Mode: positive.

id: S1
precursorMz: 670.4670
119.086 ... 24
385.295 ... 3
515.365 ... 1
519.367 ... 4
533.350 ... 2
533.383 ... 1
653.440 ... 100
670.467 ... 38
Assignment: Ion C40H64NO7+, likely [M+NH4]+ of C40H60O7; structure open. Estimated probability 0.79. RT 5.4 min.
Peak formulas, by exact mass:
- 119.086 = C9H11+
- 519.367 = C31H51O6+ (loss of C9H13NO)
- 653.440 = C40H61O7+ (loss of NH3)
- 670.467 = C40H64NO7+ precursor
Possible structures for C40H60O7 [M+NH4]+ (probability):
- 0.30 CCCCCCCCCCCCCCCCCC(=O)OCC(O)C1OC(c2ccc(C)cc2)OC2COC(c3ccc(C)cc3)OC21
- 0.03 CCCCCCCCCCCCCCCCCC(=O)OCC(O)C1OC(c2ccc(C)c(C)c2)OC2COC(c3ccccc3)OC21 (in silico)
- 0.03 CCCCCCCCCCCCCCCC(=O)OCC(O)C1OC(c2ccc(CC)cc2)OC2COC(c3ccc(CC)cc3)OC21 (in silico)
- 0.64 none of these

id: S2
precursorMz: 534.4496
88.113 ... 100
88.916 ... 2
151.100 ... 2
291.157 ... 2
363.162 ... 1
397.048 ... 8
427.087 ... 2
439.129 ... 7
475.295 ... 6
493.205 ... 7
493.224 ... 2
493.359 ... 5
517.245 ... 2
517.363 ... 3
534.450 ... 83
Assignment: By mass alone: 88.113 C5H14N+. Formula candidates: C33H60NO4+ (37% of fragment height). RT 5.5 min.

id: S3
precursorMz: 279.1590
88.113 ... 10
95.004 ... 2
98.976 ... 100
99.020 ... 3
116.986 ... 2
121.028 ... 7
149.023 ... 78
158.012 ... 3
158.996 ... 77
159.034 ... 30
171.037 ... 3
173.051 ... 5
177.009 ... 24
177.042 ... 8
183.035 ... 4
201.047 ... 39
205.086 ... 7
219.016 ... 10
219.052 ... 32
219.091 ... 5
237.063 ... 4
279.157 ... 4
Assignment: Likely calcium adduct ion: CaC10H27N2O4+. Estimated probability 0.73. RT 5.5 min.

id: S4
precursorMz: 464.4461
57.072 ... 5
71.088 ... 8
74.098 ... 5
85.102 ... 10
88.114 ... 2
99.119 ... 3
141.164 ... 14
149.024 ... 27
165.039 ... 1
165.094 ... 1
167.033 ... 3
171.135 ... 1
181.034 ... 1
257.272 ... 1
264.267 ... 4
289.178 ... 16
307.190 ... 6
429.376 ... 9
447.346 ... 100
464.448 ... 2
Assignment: Composition C30H58NO2+; not identified further. This ion alone may not settle the call. Some main peaks are unassigned, so the spectrum may be mixed. RT 5.5 min.

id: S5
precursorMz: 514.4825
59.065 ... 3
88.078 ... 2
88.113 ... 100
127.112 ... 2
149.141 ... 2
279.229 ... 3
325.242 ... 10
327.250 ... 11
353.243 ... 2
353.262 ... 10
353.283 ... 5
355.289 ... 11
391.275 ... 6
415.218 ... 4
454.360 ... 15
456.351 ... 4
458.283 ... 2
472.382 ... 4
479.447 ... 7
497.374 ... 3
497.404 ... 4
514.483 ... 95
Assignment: Best ion formula, uncertain: C31H64NO4+. The call may need more than this one scan. Estimated probability 0.57. RT 5.6 min.
Peak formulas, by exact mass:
- 479.447 = C31H59O3+ (loss of H2O + NH3)
- 514.483 = C31H64NO4+ precursor

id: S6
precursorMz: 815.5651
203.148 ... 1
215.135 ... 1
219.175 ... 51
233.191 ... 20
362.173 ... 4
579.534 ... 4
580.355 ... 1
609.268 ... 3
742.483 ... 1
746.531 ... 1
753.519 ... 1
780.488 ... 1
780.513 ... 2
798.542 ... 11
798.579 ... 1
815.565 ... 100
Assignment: Best ion formula, uncertain: C49H75N4O6+. Estimated probability 0.59. RT 5.6 min.
Peak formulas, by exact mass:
- 219.175 = C15H23O+
- 233.191 = C16H25O+
- 798.542 = C49H72N3O6+ (loss of NH3)
- 815.565 = C49H75N4O6+ precursor

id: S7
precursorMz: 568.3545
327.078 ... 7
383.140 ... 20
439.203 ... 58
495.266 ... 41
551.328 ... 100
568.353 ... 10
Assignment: Ion C34H51NO4P+, likely [M+NH4]+ of C34H47O4P; structure open. Estimated probability 0.90. RT 5.7 min.
Peak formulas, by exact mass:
- 327.078 = C18H16O4P+
- 383.140 = C22H24O4P+ (loss of C12H27N)
- 439.203 = C26H32O4P+ (loss of C8H19N)
- 495.266 = C30H40O4P+ (loss of C4H11N)
- 551.328 = C34H48O4P+ (loss of NH3)
- 568.353 = C34H51NO4P+ precursor
Possible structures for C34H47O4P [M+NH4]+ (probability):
- 0.22 bis(2,4-ditert-butylphenyl) phenyl phosphate, CC(C)(C)c1ccc(OP(=O)(Oc2ccccc2)Oc2ccc(C(C)(C)C)cc2C(C)(C)C)c(C(C)(C)C)c1
- 0.12 CC(C)(C)c1ccc(OP(=O)(Oc2ccc(C(C)(C)C)cc2)Oc2ccc(C(C)(C)C)cc2C(C)(C)C)cc1 (in silico)
- 0.66 none of these

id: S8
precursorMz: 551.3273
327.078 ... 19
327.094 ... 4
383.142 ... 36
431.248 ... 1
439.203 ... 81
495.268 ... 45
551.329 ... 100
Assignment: [M+H]+ of C34H47O4P; best candidate, uncertain: bis(2,4-ditert-butylphenyl) phenyl phosphate, CC(C)(C)c1ccc(OP(=O)(Oc2ccccc2)Oc2ccc(C(C)(C)C)cc2C(C)(C)C)c(C(C)(C)C)c1. Class: Organic phosphoric acids and derivatives. Estimated probability 0.55. RT 5.7 min.
Peak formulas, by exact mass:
- 327.078 = C18H16O4P+
- 383.142 = C22H24O4P+ (loss of C12H24)
- 439.203 = C26H32O4P+ (loss of C8H16)
- 495.268 = C30H40O4P+ (loss of C4H8)
- 551.329 = C34H48O4P+ precursor
Possible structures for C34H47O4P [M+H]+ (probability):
- 0.55 bis(2,4-ditert-butylphenyl) phenyl phosphate, CC(C)(C)c1ccc(OP(=O)(Oc2ccccc2)Oc2ccc(C(C)(C)C)cc2C(C)(C)C)c(C(C)(C)C)c1
- 0.45 none of these

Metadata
Source: Homo sapiens
This injection: material: vitreous body; clinical group: retinal detachment; method: positive mode
Project: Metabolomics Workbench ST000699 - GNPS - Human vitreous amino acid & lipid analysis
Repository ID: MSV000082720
